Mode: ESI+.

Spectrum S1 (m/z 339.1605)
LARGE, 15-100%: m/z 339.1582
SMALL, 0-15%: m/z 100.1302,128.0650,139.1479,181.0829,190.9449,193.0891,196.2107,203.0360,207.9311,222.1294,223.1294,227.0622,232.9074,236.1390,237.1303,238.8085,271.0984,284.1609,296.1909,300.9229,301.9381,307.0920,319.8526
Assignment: Best ion formula, uncertain: C19H24NaO4+. Another ion of the same compound would help confirm this. It comes off at 4.9 min.

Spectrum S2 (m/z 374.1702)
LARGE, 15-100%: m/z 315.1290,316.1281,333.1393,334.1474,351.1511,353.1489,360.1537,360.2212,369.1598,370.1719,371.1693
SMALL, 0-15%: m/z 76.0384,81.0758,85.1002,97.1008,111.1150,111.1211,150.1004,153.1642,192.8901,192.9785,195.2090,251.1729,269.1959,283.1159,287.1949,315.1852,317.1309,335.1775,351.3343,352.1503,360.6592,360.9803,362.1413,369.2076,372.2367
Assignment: Formula: undetermined. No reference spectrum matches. It comes off at 4.9 min.

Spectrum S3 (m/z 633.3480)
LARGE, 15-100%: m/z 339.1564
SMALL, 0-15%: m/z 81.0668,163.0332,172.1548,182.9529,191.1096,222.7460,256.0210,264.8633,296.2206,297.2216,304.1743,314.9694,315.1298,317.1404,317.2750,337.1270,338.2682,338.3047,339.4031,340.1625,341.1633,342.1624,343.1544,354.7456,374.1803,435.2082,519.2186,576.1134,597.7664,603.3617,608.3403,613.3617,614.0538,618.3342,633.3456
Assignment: Best ion formula, uncertain: C39H45N4O4+. It comes off at 5.0 min.
Assigned peaks: 435.2082: C29H27N2O2+; 343.1544: C21H19N4O+; 339.1564: C19H21N3O3+•; 337.1270: C18H17N4O3+; 317.1404: C19H17N4O+; 297.2216: C21H29O+

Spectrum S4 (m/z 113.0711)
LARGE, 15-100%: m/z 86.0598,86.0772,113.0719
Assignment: C5H9N2O+; most likely C5H8N2O as [M+H]+. No structure assigned. This scan alone may not settle the call. It comes off at 5.1 min.
Assigned peaks: 113.0719: precursor; 86.0598: C4H8NO+ loss of HCN

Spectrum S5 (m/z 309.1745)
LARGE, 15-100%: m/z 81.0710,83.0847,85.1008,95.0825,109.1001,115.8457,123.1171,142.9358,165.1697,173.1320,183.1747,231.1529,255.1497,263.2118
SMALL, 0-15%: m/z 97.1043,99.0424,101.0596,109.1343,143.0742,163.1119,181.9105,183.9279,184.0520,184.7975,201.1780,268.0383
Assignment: Best ion formula, uncertain: C14H29O5S+. It comes off at 5.3 min.
Assigned peaks: 183.1747: C12H23O+; 173.1320: C13H17+; 163.1119: C11H15O+; 123.1171: C9H15+; 109.1001: C8H13+; 101.0596: C5H9O2+; 85.1008: C6H13+; 83.0847: C6H11+; 81.0710: C6H9+
Structure candidates for C14H28O5S [M+H]+, most likely first: 2-dodecanoyloxyethanesulfonic acid, CCCCCCCCCCCC(=O)OCCS(=O)(=O)O (38%); 2-hydroxyethylsulfonyl dodecanoate, CCCCCCCCCCCC(=O)OS(=O)(=O)CCO (3%); other (59%)

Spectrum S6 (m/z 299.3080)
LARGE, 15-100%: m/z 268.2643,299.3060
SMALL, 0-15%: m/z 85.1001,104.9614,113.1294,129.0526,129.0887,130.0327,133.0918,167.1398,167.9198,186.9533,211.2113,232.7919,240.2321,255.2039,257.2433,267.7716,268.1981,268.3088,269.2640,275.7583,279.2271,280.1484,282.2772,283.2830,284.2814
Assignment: [M+H]+ of C18H38N2O; probably N-(4-aminobutyl)tetradecanamide, CCCCCCCCCCCCCC(=O)NCCCCN or a near isomer. It comes off at 5.4 min.
Assigned peaks: 299.3060: precursor; 282.2772: C18H36NO+ loss of NH3; 268.2643: C17H34NO+ loss of CH5N; 240.2321: C15H30NO+ loss of C3H9N; 85.1001: C6H13+

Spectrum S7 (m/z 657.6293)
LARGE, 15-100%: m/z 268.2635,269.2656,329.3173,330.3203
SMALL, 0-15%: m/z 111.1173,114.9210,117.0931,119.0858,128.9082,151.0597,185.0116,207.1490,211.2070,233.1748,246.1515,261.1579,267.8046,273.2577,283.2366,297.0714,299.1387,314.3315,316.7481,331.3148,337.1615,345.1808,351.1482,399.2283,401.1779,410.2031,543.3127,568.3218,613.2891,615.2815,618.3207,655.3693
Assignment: Best ion formula, uncertain: C38H81N4O4+. It comes off at 5.4 min.
Assigned peaks: 329.3173: C19H41N2O2+; 283.2366: C16H31N2O2+; 273.2577: C20H33+; 268.2635: C17H34NO+; 211.2070: C14H27O+; 119.0858: C9H11+; 111.1173: C8H15+

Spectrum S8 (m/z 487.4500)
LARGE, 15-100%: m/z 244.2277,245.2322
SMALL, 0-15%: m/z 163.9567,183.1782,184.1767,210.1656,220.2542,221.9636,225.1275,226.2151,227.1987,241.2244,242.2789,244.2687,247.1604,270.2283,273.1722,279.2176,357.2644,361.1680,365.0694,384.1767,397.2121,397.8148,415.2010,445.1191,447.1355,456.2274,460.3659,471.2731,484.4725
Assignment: Best ion formula, uncertain: C28H59N2O4+. It comes off at 5.4 min.
Assigned peaks: 244.2277: C14H30NO2+; 226.2151: C14H28NO+

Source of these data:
Sample origin: Homo sapiens
MS platform: maXis
Study design: Skin molecules were sampled by swabbing the hands of volunteers and their mobile phones to test whether traces of a person can be detected on objects. Runs cover several hand samples per volunteer plus one phone sample.
Clinical group: healthy
Extract: ethanol-water (1:1)
Method: C18 reverse phase, ESI positive, maXis
Material: hand skin swab
Study: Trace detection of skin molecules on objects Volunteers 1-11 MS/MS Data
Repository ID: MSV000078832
